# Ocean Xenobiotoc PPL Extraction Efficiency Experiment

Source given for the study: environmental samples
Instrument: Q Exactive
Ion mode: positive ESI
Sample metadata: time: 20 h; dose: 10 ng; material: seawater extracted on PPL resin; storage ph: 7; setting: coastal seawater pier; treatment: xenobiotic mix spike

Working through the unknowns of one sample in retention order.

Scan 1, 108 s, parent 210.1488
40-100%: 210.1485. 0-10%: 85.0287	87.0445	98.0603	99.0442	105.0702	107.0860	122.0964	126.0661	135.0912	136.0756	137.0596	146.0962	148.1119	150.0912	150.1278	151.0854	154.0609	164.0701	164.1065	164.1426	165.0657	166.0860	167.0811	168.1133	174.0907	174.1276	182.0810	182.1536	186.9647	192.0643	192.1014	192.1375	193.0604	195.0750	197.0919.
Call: Ion C12H20NO2+, likely [M+H]+ of C12H19NO2; structure open.

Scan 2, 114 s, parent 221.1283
40-100%: 221.1284 [precursor]. 10-40%: 203.0817. 0-10%: 84.0813 [C5H10N+]	90.9771	91.0545 [C7H7+]	105.0701 [C8H9+]	107.0858 [C8H11+]	108.0809 [C7H10N+]	111.0805 [C7H11O+]	119.0854 [C9H11+]	133.1010	134.0601 [C8H8NO+ loss of C4H9NO]	137.0596 [C8H9O2+ loss of C4H8N2]	137.0705 [C7H9N2O+ loss of C5H8O]	147.0802 [C10H11O+ loss of C2H6N2O]	159.0913 [C10H11N2+ loss of C2H6O2]	160.0760 [C10H10NO+ loss of C2H7NO]	161.0709 [C9H9N2O+ loss of C3H8O]	161.0959 [C11H13O+ loss of CH4N2O]	162.0906	163.0864 [C9H11N2O+ loss of C3H6O]	165.0544	175.0868 [C10H11N2O+ loss of C2H6O]	175.1106	176.0696	176.1066 [C11H14NO+ loss of CH3NO]	177.0655 [C9H9N2O2+ loss of C3H8]	177.1020 [C10H13N2O+ loss of C2H4O]	178.0854	179.0814 [C9H11N2O2+ loss of C3H6]	179.1056	179.1185 [C10H15N2O+ loss of C2H2O]	193.0969 [C10H13N2O2+ loss of C2H4]	194.0808	203.1187 [C12H15N2O+ loss of H2O]	204.1017 [C12H14NO2+ loss of NH3].
Call: Composition C12H17N2O2+; not identified further.

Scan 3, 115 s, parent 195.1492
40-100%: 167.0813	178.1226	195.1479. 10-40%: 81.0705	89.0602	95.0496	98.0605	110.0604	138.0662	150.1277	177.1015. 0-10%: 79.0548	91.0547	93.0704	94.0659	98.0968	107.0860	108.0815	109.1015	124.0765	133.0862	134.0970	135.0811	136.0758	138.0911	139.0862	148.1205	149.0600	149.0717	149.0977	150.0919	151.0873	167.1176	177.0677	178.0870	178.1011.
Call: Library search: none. No confident formula. Precursor loses NH3 to 178.1226, CH3NO to 150.1277. Low-mass fragments fit 151.0873 C8H11N2O+, 150.1277 C10H16N+, 150.0919 C9H12NO+, 138.0911 C8H12NO+, 110.0604 C6H8NO+, 109.1015 C8H13+, 98.0605 C5H8NO+, 95.0496 C6H7O+, 81.0705 C6H9+.

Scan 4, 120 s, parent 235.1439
40-100%: 235.1452 [precursor]. 10-40%: 217.0973. 0-10%: 79.0547 [C6H7+]	81.0341 [C5H5O+]	95.0496 [C6H7O+]	95.0861 [C7H11+]	97.0287 [C5H5O2+]	107.0495 [C7H7O+]	111.0445 [C6H7O2+]	113.0599 [C6H9O2+]	119.0857 [C9H11+]	125.0602 [C7H9O2+]	132.0809 [C9H10N+]	136.0761 [C8H10NO+ loss of C5H9NO]	136.1121 [C9H14N+ loss of C4H5NO2]	137.0961 [C9H13O+ loss of C4H6N2O]	147.1169 [C11H15+ loss of C2H4N2O2]	148.0761 [C9H10NO+ loss of C4H9NO]	153.0540	162.0914 [C10H12NO+ loss of C3H7NO]	173.1055	174.0915 [C11H12NO+ loss of C2H7NO]	175.0871 [C10H11N2O+ loss of C3H8O]	176.0701 [C10H10NO2+ loss of C3H9N]	176.1068 [C11H14NO+ loss of C2H5NO]	179.1060 [C11H15O2+ loss of C2H4N2]	189.1032 [C11H13N2O+ loss of C2H6O]	190.0865 [C11H12NO2+ loss of C2H7N]	190.1230 [C12H16NO+ loss of CH3NO]	191.0813 [C10H11N2O2+ loss of C3H8]	191.1173 [C11H15N2O+ loss of C2H4O]	193.0975 [C10H13N2O2+ loss of C3H6]	207.1132 [C11H15N2O2+ loss of C2H4]	217.1332 [C13H17N2O+ loss of H2O]	218.0815	218.1176 [C13H16NO2+ loss of NH3].
Call: Composition C13H19N2O2+; not identified further. Another ion of the same compound would help confirm this.

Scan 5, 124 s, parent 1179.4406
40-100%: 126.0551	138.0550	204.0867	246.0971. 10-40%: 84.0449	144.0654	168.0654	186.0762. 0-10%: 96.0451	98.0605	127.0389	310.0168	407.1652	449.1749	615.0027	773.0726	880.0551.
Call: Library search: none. No confident formula. Low-mass fragments fit 168.0654 C8H10NO3+, 144.0654 C6H10NO3+, 138.0550 C7H8NO2+, 126.0551 C6H8NO2+, 84.0449 C4H6NO+. Possible markers: 84.0449 (glutamate or glutamine fragment).

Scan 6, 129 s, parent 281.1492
40-100%: 281.1505 [precursor]. 10-40%: 245.1286 [C14H17N2O2+ loss of 2 H2O]	263.1382. 0-10%: 110.0604 [C6H8NO+]	122.0715	123.0801	124.0760 [C7H10NO+]	124.0865	126.0917	135.0809	138.0918	147.0803	165.1137	176.1069 [C11H14NO+]	178.0863 [C10H12NO2+]	179.1181 [C10H15N2O+]	192.1018 [C11H14NO2+ loss of C3H7NO2]	193.1337 [C11H17N2O+ loss of C3H4O3]	194.1177	203.1064	207.1135 [C11H15N2O2+ loss of C3H6O2]	217.1334 [C13H17N2O+ loss of CH2O2 + H2O]	218.1182	219.1137 [C12H15N2O2+ loss of C2H6O2]	219.1494 [C13H19N2O+ loss of CH2O3]	221.1293 [C12H17N2O2+ loss of C2H4O2]	235.1087	235.1436 [C13H19N2O2+ loss of CH2O2]	236.0914 [C12H14NO4+ loss of C2H7N]	236.1270	237.1230 [C12H17N2O3+ loss of C2H4O]	246.1134 [C14H16NO3+ loss of H2O + NH3]	249.1240	263.1034	264.0882	264.1210.
Call: Composition C14H21N2O4+; not identified further.
Candidates for C14H20N2O4 [M+H]+, with the chance of each: NCCCC(NC(Cc1ccccc1)C(=O)O)C(=O)O 15% | 2,5-bis(propylamino)terephthalic acid, CCCNc1cc(C(=O)O)c(NCCC)cc1C(=O)O 9% | something else 76%

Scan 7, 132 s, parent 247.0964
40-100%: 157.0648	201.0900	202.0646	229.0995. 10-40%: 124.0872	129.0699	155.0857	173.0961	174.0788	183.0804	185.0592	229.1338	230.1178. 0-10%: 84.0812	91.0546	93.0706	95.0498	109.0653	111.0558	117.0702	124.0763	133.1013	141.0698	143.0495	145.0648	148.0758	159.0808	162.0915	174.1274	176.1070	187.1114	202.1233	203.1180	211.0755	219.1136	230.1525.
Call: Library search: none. No confident formula. Precursor loses CH2O2 + H2O to 183.0804, C2H2O3 to 173.0961. Low-mass fragments fit 173.0961 C12H13O+, 157.0648 C11H9O+, 155.0857 C12H11+, 145.0648 C10H9O+, 141.0698 C11H9+, 129.0699 C10H9+, 124.0872 C6H10N3+, 124.0763 C7H10NO+, 111.0558 C5H7N2O+, 109.0653 C7H9O+, 95.0498 C6H7O+.

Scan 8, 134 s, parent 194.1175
40-100%: 176.1069 [C11H14NO+ loss of H2O]	194.1175 [precursor]. 10-40%: 124.0507	148.1120 [C10H14N+ loss of CH2O2]. 0-10%: 80.0508	94.0405	106.0655	120.0812	134.0964 [C9H12N+ loss of C2H4O2]	135.0441 [C8H7O2+ loss of C3H9N]	136.0757	137.0827	138.0917	148.0758	149.0712	162.0910 [C10H12NO+ loss of CH4O]	163.0613	166.0860 [C9H12NO2+ loss of C2H4]	166.1230	176.0725	179.0799.
Call: Ion C11H16NO2+, likely [M+H]+ of C11H15NO2; structure open.
